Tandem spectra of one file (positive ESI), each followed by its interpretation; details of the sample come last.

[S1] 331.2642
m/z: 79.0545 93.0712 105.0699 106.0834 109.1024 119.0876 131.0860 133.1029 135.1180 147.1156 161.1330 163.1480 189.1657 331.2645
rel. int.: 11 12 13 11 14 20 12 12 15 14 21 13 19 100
Composition C22H35O2+; not identified further. Retention time: 630 s.

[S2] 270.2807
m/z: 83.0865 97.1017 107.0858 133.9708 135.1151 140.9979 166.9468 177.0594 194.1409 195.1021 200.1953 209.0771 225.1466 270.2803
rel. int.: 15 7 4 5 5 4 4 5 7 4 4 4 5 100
Not annotated. Retention time: 632 s.

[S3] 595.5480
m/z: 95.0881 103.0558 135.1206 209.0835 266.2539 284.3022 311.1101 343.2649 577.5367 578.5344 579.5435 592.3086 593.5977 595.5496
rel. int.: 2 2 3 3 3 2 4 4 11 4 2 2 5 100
No annotation. Retention time: 659 s.

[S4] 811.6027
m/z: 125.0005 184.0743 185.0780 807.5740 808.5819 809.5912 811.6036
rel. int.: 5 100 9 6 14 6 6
Likely the lipid PC 38:4 (C46H84NO8P, [M+H]+). What was isolated is the M+1 isotope of that ion. Retention time: 631 s.

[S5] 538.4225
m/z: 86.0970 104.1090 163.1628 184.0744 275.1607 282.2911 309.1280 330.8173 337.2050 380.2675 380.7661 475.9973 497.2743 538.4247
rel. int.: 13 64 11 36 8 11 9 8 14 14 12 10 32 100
C28H61NO6P+; most likely C28H60NO6P as [M+H]+. No structure assigned. Retention time: 618 s.

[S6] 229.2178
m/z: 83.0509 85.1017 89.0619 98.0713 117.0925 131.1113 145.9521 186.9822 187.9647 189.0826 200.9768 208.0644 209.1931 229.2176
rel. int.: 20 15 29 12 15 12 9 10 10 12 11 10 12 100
Best ion formula, uncertain: C14H29O2+. A better scan would help confirm this. Retention time: 595 s.

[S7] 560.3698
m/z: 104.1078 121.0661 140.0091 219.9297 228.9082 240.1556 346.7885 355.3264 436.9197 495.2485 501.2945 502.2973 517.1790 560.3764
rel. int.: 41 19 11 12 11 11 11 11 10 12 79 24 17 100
Best ion formula, uncertain: C27H56NNaO7P+. Retention time: 575 s.

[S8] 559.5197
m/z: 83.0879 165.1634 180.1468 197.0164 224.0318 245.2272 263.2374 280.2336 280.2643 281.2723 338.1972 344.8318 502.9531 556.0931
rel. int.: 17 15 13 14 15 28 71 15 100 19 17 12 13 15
Best ion formula, uncertain: C36H67N2O2+. Retention time: 586 s.

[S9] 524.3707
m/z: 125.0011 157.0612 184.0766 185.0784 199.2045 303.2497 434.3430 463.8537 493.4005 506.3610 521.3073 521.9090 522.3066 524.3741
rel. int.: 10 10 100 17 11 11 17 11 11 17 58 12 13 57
Composition C26H55NO7P+; not identified further. Retention time: 585 s.

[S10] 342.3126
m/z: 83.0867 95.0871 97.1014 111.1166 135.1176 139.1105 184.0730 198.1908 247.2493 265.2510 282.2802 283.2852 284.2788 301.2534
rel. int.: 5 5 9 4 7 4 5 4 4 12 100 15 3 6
Formula candidates: C19H40N3O2+ (46% of fragment height). Retention time: 617 s.

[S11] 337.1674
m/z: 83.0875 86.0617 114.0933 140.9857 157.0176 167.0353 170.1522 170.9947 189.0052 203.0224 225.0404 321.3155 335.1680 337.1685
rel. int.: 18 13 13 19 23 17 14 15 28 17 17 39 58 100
Unknown. Retention time: 625 s.

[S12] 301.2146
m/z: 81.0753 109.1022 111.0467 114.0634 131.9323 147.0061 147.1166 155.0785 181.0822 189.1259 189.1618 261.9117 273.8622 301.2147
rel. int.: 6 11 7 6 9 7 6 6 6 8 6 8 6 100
Composition C18H30NaO2+; not identified further. Another ion of the same compound would help confirm this. Retention time: 594 s.

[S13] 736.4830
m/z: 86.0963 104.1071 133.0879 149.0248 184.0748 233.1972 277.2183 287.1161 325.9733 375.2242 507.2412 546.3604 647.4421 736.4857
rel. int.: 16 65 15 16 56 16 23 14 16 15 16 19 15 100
Unknown. Retention time: 554 s.

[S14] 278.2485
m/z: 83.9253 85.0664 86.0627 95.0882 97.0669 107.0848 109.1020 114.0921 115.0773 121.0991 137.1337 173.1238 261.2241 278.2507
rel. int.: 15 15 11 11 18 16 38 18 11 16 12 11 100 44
Composition C18H32NO+; not identified further. Retention time: 558 s.

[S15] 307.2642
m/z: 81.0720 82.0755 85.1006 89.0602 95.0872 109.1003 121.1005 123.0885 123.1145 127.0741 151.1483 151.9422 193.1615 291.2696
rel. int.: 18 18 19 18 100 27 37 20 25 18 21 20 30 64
Unassigned. Retention time: 642 s.

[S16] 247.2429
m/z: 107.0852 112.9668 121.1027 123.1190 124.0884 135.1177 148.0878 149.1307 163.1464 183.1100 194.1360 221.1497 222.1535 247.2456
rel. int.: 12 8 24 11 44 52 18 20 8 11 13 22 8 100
Best ion formula, uncertain: C18H31+. May be an in-source fragment. Retention time: 617 s.

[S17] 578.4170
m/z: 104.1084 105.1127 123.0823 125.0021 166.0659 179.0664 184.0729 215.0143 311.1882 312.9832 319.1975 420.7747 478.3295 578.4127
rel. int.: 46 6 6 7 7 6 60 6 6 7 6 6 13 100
Unknown. Retention time: 608 s.

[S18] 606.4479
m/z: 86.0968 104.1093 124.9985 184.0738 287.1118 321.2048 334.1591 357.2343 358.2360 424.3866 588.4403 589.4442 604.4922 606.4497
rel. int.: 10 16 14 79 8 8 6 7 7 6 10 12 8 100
Losses from the precursor: H2O to 588.4403. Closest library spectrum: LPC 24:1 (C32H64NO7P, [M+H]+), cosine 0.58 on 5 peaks; too weak to name it. Retention time: 662 s.

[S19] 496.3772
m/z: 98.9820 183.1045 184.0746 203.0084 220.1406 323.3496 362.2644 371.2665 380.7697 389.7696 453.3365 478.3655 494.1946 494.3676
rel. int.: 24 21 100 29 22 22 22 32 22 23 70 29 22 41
Best ion formula, uncertain: C25H55NO6P+. Retention time: 607 s.

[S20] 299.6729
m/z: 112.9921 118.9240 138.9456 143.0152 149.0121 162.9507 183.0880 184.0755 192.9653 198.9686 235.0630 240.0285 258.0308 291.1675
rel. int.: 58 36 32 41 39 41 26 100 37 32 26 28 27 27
Unassigned. Retention time: 555 s.

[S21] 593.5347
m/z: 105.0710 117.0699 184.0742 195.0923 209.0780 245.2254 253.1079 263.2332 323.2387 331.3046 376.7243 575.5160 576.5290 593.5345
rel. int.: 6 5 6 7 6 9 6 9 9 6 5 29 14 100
Unknown. Retention time: 624 s.

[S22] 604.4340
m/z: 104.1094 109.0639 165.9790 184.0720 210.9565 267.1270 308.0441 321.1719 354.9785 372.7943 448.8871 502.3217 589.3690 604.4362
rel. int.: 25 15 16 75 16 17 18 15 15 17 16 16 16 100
Best ion formula, uncertain: C32H63NO7P+. Retention time: 622 s.

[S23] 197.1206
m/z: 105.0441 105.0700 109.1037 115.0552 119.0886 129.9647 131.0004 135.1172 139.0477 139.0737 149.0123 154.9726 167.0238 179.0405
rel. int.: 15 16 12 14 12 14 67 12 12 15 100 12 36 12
Unassigned. Retention time: 589 s.

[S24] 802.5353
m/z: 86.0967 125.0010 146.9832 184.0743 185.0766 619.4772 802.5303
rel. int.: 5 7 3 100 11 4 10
Best ion formula, uncertain: C44H78NNaO8P+. Likely class: Glycerophospholipids. Retention time: 636 s.
Annotated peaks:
  86.0967 C5H12N+

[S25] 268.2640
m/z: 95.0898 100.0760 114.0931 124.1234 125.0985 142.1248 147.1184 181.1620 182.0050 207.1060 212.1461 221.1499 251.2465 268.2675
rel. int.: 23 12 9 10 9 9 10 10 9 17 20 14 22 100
Unknown. Retention time: 588 s.

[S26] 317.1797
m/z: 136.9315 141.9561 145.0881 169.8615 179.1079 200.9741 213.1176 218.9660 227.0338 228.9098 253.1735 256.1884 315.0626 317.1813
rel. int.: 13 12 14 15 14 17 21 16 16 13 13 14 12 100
Not annotated. Retention time: 594 s.

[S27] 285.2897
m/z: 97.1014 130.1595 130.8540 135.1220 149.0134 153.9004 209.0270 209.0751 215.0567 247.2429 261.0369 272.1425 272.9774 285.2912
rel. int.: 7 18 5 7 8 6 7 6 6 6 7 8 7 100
Best ion formula, uncertain: C17H37N2O+. A better scan would help confirm this. Retention time: 581 s.

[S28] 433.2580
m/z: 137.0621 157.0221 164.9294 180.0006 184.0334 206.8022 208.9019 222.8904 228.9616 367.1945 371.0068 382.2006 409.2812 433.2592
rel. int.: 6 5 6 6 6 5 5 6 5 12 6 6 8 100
No annotation. Retention time: 569 s.

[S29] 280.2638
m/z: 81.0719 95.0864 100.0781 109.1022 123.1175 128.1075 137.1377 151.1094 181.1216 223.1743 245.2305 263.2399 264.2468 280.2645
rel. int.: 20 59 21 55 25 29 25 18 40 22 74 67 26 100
Best ion formula, uncertain: C18H34NO+. Retention time: 597 s.

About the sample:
Sample origin: Mus musculus
Instrument: maXis 4G
Material: peripheral blood plasma
Dose: 10x dilution
Extract: methanol
Setting: germ-free
Study: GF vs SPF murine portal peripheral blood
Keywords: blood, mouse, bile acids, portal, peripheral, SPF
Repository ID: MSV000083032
